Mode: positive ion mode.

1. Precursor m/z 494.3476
MAIN PEAKS (> 10 %): [87.0439 [C4H7O2+], 89.0591, 133.0854, 155.0989, 177.1121, 255.2319 [C16H31O2+], 256.2407, 309.2792 [C20H37O2+], 310.2793]
OTHER PEAKS (≤ 10 %): [83.0821, 102.0658, 107.0811, 133.0661, 134.0914, 135.1112, 146.0923, 221.1546, 229.1599, 283.2581, 311.2769, 397.7866, 492.5511]
Annotation: Ion formula probably C28H48NO6+. (p = 0.54). Retention time: 446 s.

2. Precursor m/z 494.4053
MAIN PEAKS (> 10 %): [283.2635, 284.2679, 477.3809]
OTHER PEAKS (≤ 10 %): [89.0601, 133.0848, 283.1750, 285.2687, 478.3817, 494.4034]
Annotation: Composition C26H56NO7+; not identified further. Much of the strong signal is not assigned to this ion. Retention time: 453 s.

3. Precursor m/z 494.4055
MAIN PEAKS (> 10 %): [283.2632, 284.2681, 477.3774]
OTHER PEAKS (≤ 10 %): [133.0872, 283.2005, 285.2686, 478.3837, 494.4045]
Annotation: Composition C26H56NO7+; not identified further. Much of the strong signal is not assigned to this ion. Retention time: 454 s.

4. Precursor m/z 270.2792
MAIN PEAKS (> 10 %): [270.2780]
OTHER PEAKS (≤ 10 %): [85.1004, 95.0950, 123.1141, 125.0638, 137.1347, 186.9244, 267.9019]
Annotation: Ion formula probably C17H36NO+. Retention time: 458 s.

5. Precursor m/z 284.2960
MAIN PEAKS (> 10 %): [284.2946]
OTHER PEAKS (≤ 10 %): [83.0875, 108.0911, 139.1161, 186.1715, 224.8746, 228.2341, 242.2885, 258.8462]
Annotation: Composition C18H38NO+; not identified further. A better scan would help confirm this. Retention time: 459 s.

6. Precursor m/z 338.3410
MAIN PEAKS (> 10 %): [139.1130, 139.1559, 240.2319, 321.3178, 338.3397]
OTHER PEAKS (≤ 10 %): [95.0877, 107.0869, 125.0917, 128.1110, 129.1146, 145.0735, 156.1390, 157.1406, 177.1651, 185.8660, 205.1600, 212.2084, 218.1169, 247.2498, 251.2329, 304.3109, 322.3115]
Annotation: Composition C22H44NO+; not identified further. A better scan would help confirm this. Retention time: 461 s.

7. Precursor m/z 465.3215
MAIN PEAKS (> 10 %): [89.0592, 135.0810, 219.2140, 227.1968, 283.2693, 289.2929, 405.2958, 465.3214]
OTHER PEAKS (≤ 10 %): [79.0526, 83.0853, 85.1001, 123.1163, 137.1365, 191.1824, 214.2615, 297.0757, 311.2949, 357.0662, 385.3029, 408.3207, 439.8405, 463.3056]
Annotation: Ion formula probably C27H45O6+. Retention time: 464 s.

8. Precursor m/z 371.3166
MAIN PEAKS (> 10 %): [89.0567, 111.0819, 205.1955, 265.2592, 309.2777 [C20H37O2+], 310.2930, 351.7995]
OTHER PEAKS (≤ 10 %): [91.0561, 95.0880, 97.1009 [C7H13+], 111.1173 [C8H15+], 123.1134, 143.1067 [C8H15O2+], 184.8884, 266.2545, 267.2521, 287.2776, 299.0555, 309.1223, 353.3160, 357.0582, 369.3108]
Annotation: Ion formula probably C22H43O4+. (p = 0.58). Retention time: 465 s.

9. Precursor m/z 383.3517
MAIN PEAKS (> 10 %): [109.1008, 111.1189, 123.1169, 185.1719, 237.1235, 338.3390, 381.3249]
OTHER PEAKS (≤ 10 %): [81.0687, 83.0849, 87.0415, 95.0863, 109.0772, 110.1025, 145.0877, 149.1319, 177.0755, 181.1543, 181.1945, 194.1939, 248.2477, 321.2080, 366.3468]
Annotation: Composition C24H47O3+; not identified further. Retention time: 467 s.

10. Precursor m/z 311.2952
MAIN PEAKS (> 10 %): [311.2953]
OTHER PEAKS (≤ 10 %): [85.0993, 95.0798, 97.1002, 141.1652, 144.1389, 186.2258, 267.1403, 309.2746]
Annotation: Ion formula probably C20H39O2+. Retention time: 471 s.

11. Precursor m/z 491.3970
MAIN PEAKS (> 10 %): [89.0591, 133.0854, 171.1396, 199.1686 [C12H23O2+], 227.2018, 297.2769 [C19H37O2+], 298.2828, 311.2949 [C20H39O2+], 312.2970]
OTHER PEAKS (≤ 10 %): [171.1137, 173.0236, 178.1055, 200.1724, 265.0689, 267.2666 [C18H35O+], 291.3045, 301.7201, 433.2481, 486.8013, 488.3282, 489.3128, 489.3664]
Annotation: Ion C27H55O7+, likely [M+H]+ of C27H54O7; structure open. A better scan would help confirm this. (p = 0.84). Retention time: 471 s.
Possible structures for C27H54O7 [M+H]+ (probability): 0.14 CCCCCCCCCCCCCCCCC(=O)OCCOCCOCCOCCOCCO (in silico); 0.86 none of these

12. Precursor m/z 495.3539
MAIN PEAKS (> 10 %): [89.0594, 133.0853, 177.1120, 311.2953 [C20H39O2+], 312.2973]
OTHER PEAKS (≤ 10 %): [80.0550, 87.0432, 95.0839, 134.0900, 155.1013, 164.1056, 171.1379, 178.1160, 199.1269, 199.1675, 221.1377, 227.2008, 265.1632, 267.2633, 298.2856, 311.2384, 313.3029]
Annotation: Ion formula probably C24H52N2O6P+. A better scan would help confirm this. (p = 0.69). Retention time: 472 s.

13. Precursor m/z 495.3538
MAIN PEAKS (> 10 %): [89.0595, 133.0862, 177.1131, 311.2947 [C20H39O2+], 312.2987]
OTHER PEAKS (≤ 10 %): [87.0433, 95.0857, 117.0905, 124.0807, 131.0697, 134.0882, 146.0936, 155.0974, 175.0962, 199.1223, 221.1405, 265.1623, 267.2688, 298.2841, 309.1957, 313.3010]
Annotation: Ion formula probably C24H52N2O6P+. A better scan would help confirm this. (p = 0.71). Retention time: 473 s.

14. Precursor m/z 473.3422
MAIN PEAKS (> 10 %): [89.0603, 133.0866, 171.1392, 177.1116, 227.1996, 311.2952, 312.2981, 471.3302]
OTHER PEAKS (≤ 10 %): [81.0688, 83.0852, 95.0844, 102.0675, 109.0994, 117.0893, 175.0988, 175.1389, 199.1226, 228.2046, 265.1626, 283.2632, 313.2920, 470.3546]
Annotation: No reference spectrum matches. No confident formula. By mass alone: 89.0603 C4H9O2+. Commonly read as 89.0603 (polyethylene glycol unit), though other structures fit. Retention time: 473 s.

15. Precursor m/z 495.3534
MAIN PEAKS (> 10 %): [89.0589, 133.0853, 177.1117, 311.2949 [C20H39O2+], 312.2982]
OTHER PEAKS (≤ 10 %): [80.0526, 87.0423, 97.1031, 107.0713, 131.0714, 134.0896, 155.1000, 175.0954, 178.1145, 199.1253, 219.1192, 221.1390, 265.1665, 267.2683, 283.1776, 313.3051, 362.2227]
Annotation: Ion formula probably C24H52N2O6P+. A better scan would help confirm this. (p = 0.73). Retention time: 473 s.

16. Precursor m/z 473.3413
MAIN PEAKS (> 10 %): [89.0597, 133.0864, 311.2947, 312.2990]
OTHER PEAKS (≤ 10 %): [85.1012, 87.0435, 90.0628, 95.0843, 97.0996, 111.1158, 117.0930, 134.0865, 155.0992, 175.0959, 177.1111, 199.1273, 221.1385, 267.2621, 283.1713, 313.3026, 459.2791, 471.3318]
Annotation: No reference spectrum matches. No confident formula. By mass alone: 89.0597 C4H9O2+. Commonly read as 89.0597 (polyethylene glycol unit), though other structures fit. Retention time: 474 s.

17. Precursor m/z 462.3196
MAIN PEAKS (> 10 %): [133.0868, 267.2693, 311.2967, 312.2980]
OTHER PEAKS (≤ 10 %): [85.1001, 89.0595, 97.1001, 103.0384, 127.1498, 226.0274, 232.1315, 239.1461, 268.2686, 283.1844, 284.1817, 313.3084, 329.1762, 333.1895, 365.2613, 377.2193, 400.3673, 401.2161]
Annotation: Ion formula probably C27H44NO5+. A better scan would help confirm this. Retention time: 475 s.

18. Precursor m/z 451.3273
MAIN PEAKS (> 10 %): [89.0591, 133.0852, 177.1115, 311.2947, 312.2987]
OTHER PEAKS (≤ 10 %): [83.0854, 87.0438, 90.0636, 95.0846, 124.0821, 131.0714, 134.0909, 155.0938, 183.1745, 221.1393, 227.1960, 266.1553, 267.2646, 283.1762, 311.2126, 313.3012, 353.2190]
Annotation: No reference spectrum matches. Formula candidates: C23H47O8+ 0.57. Top candidate: [M+H]+ of C23H46O8. Under C23H47O8+: fragments: 311.2947 C20H39O2+, 221.1393 C10H21O5+, 89.0591 C4H9O2+, 87.0438 C4H7O2+. Retention time: 476 s.

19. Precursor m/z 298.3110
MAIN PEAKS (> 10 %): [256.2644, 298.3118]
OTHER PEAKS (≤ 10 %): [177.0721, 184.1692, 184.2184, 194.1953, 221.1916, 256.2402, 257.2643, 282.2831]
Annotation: Composition C19H40NO+; not identified further. Retention time: 476 s.

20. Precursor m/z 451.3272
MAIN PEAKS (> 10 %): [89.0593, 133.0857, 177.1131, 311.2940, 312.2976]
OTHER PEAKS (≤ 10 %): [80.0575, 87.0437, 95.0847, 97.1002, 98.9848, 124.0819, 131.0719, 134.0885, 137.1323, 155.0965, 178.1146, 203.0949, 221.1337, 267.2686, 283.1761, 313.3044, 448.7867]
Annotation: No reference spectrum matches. Formula candidates: C23H47O8+ 0.51. Top candidate: [M+H]+ of C23H46O8. Under C23H47O8+: fragments: 311.2940 C20H39O2+, 267.2686 C18H35O+, 95.0847 C7H11+, 89.0593 C4H9O2+, 87.0437 C4H7O2+. Retention time: 476 s.

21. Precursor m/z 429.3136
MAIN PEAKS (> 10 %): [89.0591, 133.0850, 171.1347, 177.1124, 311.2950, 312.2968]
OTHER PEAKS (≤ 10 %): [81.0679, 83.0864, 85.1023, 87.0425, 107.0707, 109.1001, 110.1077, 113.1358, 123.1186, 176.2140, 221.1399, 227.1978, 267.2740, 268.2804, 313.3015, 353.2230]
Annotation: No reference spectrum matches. No confident formula. By mass alone: 107.0707 C4H11O3+, 89.0591 C4H9O2+. Commonly read as 89.0591 (polyethylene glycol unit), though other structures fit. Retention time: 476 s.

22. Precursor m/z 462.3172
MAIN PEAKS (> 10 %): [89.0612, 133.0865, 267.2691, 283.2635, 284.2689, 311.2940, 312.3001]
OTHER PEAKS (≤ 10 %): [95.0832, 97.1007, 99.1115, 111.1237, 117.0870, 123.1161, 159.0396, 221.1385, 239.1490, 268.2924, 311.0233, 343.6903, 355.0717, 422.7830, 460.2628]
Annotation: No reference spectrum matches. Formula candidates: C22H44N3O7+ 0.13. By mass alone: 123.1161 C9H15+. Retention time: 477 s.

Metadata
Species: Homo sapiens
Instrument: maXis
Study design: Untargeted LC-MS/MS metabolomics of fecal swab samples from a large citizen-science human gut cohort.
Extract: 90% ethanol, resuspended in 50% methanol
Material: feces
Study: AmericanGut3K dataset
MassIVE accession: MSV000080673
